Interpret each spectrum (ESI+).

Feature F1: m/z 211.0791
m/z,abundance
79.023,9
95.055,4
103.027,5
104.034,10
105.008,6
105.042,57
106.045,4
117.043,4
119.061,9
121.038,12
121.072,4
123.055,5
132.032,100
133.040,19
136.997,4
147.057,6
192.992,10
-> Low-mass fragments fit 104.034 C3H6NO3+. No formula scored well. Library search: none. Retention 0.7 min.

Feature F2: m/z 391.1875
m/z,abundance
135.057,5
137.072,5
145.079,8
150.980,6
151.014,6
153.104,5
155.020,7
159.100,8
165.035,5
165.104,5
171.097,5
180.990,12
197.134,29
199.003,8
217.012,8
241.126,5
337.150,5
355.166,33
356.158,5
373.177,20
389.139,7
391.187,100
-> Precursor loses H2O to 373.177, 2 H2O to 355.166. No formula scored well. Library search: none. Retention 3.1 min.

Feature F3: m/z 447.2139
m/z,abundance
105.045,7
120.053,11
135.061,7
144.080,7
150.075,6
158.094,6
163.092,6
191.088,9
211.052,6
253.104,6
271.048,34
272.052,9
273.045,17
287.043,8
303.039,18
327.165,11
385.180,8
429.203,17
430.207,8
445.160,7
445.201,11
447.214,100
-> Precursor loses H2O to 429.203. Low-mass fragments fit 105.045 C6H5N2+. No formula scored well. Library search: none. Retention 3.1 min.

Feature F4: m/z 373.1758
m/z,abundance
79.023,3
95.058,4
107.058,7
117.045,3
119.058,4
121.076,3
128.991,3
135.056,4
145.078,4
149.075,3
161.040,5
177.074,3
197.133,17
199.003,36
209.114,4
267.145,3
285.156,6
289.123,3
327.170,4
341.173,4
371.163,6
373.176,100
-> Precursor loses CH2O2 to 327.170. Low-mass fragments fit 121.076 C7H9N2+, 117.045 C7H5N2+. No formula scored well. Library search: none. Retention 3.7 min.

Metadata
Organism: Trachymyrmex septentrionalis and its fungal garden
Instrument: impact HD
Sample metadata: latitude and longitude as deposited: 34.59 N, 78.45 W; extract: dichloromethane:methanol 2:1; material: fungus garden
Project: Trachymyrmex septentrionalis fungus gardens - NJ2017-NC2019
